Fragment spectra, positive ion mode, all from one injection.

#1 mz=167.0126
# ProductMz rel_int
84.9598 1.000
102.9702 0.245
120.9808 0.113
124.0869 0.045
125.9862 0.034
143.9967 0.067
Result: Likely inorganic or metal-containing ion. tR 212 s.

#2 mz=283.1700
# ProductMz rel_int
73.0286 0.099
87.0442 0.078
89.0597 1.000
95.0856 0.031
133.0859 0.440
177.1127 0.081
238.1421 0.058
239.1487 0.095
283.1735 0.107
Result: Small ions: 133.0859 C6H13O3+, 89.0597 C4H9O2+, 87.0442 C4H7O2+, 73.0286 C3H5O2+. Commonly read as 133.0859 (polyethylene glycol unit), 89.0597 (polyethylene glycol unit), though other structures fit. tR 215 s.

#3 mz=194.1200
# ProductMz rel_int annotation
58.0656 0.193 C3H8N+
73.0285 0.018
87.0441 0.030 C4H7O2+
89.0597 0.246
107.0490 0.018
107.0702 0.013
133.0857 0.053
135.0440 0.574 C8H7O2+ loss of C3H9N
136.0474 0.018
194.1174 1.000 precursor
Result: Ion C11H16NO2+, likely [M+H]+ of C11H15NO2; structure open. tR 217 s.
Ranked candidates for C11H15NO2 [M+H]+: 0.20 Butyl 4-aminobenzoate, CCCCOC(=O)c1ccc(N)cc1; 0.04 pentyl pyridine-4-carboxylate, CCCCCOC(=O)c1ccncc1; 0.76 something else

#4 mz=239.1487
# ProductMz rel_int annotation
73.0287 0.145 C3H5O2+
87.0441 0.039
89.0597 1.000 C4H9O2+ (*CCOCCO)
107.0700 0.025
133.0859 0.385 C6H13O3+ (*CCOCCOCCO)
151.0968 0.033
177.1121 0.032
195.1228 0.103 C8H19O5+ loss of C2H4O
239.1487 0.067 precursor
Result: Likely pentaethylene glycol, OCCOCCOCCOCCOCCO (C10H22O6, [M+H]+). tR 217 s.
Ranked candidates for C10H22O6 [M+H]+: 0.88 pentaethylene glycol, OCCOCCOCCOCCOCCO; 0.12 something else

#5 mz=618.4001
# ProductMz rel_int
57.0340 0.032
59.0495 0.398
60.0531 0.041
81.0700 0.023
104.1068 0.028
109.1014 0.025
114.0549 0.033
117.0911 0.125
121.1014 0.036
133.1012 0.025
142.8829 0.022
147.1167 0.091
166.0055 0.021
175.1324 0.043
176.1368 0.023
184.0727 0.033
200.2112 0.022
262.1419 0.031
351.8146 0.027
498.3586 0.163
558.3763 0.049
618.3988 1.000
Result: Formula candidates: C35H56NO8+ (score 0.69, explains 82%). Under C35H56NO8+: fragments: 558.3763 C33H52NO6+, 498.3586 C31H48NO4+, 175.1324 C9H19O3+, 147.1167 C11H15+, 133.1012 C10H13+, 121.1014 C9H13+, 117.0911 C6H13O2+, 114.0549 C5H8NO2+, 109.1014 C8H13+, 104.1068 C5H14NO+, 81.0700 C6H9+, 59.0495 C3H7O+, 57.0340 C3H5O+. tR 220 s.

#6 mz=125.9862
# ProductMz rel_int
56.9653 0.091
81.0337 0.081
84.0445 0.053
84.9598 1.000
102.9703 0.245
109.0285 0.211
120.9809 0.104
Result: Likely calcium adduct ion: CaC3H4NO2+. tR 221 s.

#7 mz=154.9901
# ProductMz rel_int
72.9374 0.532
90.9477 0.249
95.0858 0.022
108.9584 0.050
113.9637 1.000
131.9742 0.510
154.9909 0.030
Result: Likely inorganic or metal-containing ion. tR 221 s.

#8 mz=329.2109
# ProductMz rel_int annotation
81.0700 0.162 C6H9+
93.0699 0.149 C7H9+
95.0854 0.176 C7H11+
96.0444 0.339
105.0700 0.123 C8H9+
107.0855 0.184 C8H11+
109.1011 0.120 C8H13+
121.0648 0.210 C8H9O+
121.1012 0.118 C9H13+
124.0757 0.379
131.0855 0.115 C10H11+
133.1012 0.118 C10H13+
135.0804 1.000 C9H11O+
136.0839 0.158
138.0913 0.116
145.1012 0.307 C11H13+
149.0962 0.193 C10H13O+
152.1070 0.183
163.1117 0.239 C11H15O+
208.1697 0.152
311.1986 0.537
329.2065 0.298
Result: Ion formula C21H29O3+; adduct and structure open. A better scan would help confirm this. tR 228 s.

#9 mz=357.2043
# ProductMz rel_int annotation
73.0287 0.186 C3H5O2+
81.0700 0.053 C6H9+
89.0597 0.127
93.0698 0.070 C7H9+
95.0855 0.037 C7H11+
105.0699 0.064 C8H9+
109.1014 0.030 C8H13+
119.0856 0.026 C9H11+
121.0648 0.072 C8H9O+
131.0858 0.029 C10H11+
133.0648 0.029 C9H9O+
133.0860 0.035
135.0807 0.066 C9H11O+
145.0646 0.035 C10H9O+
145.1013 0.032 C11H13+
147.0805 0.070 C10H11O+
161.0956 0.029 C11H13O+
173.0954 0.037 C12H13O+
207.0992 0.538
321.1862 0.030 C22H25O2+ loss of 2 H2O
339.1947 0.035 C22H27O3+ loss of H2O
357.2039 1.000 precursor
Result: Ion formula C22H29O4+; adduct and structure open. A better scan would help confirm this. tR 233 s.

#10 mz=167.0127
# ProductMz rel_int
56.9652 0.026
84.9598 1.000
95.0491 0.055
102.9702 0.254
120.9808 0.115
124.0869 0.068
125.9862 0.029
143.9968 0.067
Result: Likely inorganic or metal-containing ion. tR 234 s.

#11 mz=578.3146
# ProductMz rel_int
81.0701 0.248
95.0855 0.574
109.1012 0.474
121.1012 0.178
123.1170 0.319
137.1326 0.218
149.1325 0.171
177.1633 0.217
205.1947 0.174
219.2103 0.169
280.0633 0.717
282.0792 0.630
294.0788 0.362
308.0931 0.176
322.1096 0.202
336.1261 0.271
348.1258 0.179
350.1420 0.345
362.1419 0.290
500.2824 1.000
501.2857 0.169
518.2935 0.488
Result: Losses from the precursor: C2H4O2 to 518.2935. Formula candidates: C31H48NO7S+ (score 0.58, explains 100%). The first would be C31H47NO7S as [M+H]+. Under C31H48NO7S+: fragment formulas: 518.2935 C29H44NO5S+, 500.2824 C29H42NO4S+, 362.1419 C19H24NO4S+, 350.1420 C18H24NO4S+, 348.1258 C18H22NO4S+, 336.1261 C17H22NO4S+, 322.1096 C16H20NO4S+, 308.0931 C18H14NO4+, 294.0788 C14H16NO4S+, 282.0792 C13H16NO4S+, 280.0633 C13H14NO4S+, 219.2103 C16H27+, 205.1947 C15H25+, 177.1633 C13H21+, 149.1325 C11H17+, 137.1326 C10H17+, 123.1170 C9H15+, 121.1012 C9H13+, 109.1012 C8H13+, 95.0855 C7H11+, 81.0701 C6H9+. tR 239 s.

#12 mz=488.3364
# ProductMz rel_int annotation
55.0548 0.057 C4H7+
73.0286 0.141 C3H5O2+
81.0701 0.078 C6H9+
89.0598 0.068
95.0855 0.151 C7H11+
109.1010 0.110 C8H13+
110.0599 0.186 C6H8NO+
119.0852 0.071 C9H11+
121.1013 0.060 C9H13+
123.1166 0.058 C9H15+
126.0552 0.067 C6H8NO2+
133.1012 0.050 C10H13+
135.1168 0.056 C10H15+
163.1482 0.052 C12H19+
177.1638 0.049 C13H21+
190.0868 0.068 C11H12NO2+
192.1017 0.066 C11H14NO2+
205.1949 0.087 C15H25+
410.3053 0.413 C27H40NO2+ loss of C2H6O3
428.3162 0.060 C27H42NO3+ loss of C2H4O2
470.3246 0.295 C29H44NO4+ loss of H2O
488.3366 1.000 precursor
Result: Ion C29H46NO5+, likely [M+H]+ of C29H45NO5; structure open. tR 247 s.

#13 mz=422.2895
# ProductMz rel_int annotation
81.0335 0.673 C5H5O+
81.0699 0.145 C6H9+
93.0699 0.121 C7H9+
95.0490 0.588 C6H7O+
95.0854 0.179 C7H11+
105.0698 0.200 C8H9+
107.0855 0.157 C8H11+
111.0440 0.135 C6H7O2+
121.1011 0.166 C9H13+
131.0855 0.115 C10H11+
133.1011 0.214 C10H13+
135.0803 0.880 C9H11O+
138.0221 0.242
149.0961 0.579 C10H13O+
151.1117 0.283 C10H15O+
156.0326 0.469
161.0963 0.307 C11H13O+
179.1066 1.000 C11H15O2+
193.1220 0.345 C12H17O2+
205.1960 0.155 C15H25+
327.1950 0.418 C21H27O3+ loss of C3H13NO2
359.2222 0.277 C22H31O4+ loss of C2H9NO
Result: Best ion formula, uncertain: C24H40NO5+. tR 249 s.

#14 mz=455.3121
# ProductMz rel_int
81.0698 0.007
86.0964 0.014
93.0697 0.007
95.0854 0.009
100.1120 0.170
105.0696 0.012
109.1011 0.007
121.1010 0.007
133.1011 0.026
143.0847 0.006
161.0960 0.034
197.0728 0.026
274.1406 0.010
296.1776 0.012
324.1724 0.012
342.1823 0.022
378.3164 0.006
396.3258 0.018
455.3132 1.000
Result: Best ion formula, uncertain: C29H43O4+. A better scan would help confirm this. tR 259 s.

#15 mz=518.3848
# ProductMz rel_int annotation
59.0608 0.493
81.0701 0.051 C6H9+
82.0652 0.105 C5H8N+
95.0856 0.098 C7H11+
104.0708 0.077 C4H10NO2+
107.0856 0.059 C8H11+
109.1011 0.084 C8H13+
121.1011 0.057 C9H13+
123.1167 0.053 C9H15+
146.0811 0.059 C6H12NO3+
163.1479 0.045 C12H19+
177.1638 0.048 C13H21+
186.1122 0.316 C9H16NO3+
205.1951 0.064 C15H25+
337.1602 0.074
366.1674 0.050
367.1703 0.138
368.1731 0.039
439.3039 0.050
457.3152 0.091
500.3711 0.055 C31H50NO4+ loss of H2O
518.3832 1.000 precursor
Result: Best ion formula, uncertain: C31H52NO5+. A better scan would help confirm this. tR 262 s.

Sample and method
Source given for the study: environmental samples
Acquired on: Q Exactive
Preparation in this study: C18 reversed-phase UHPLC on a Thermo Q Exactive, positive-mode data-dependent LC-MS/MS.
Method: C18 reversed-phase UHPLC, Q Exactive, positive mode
Project: EMP 500 Metabolomics
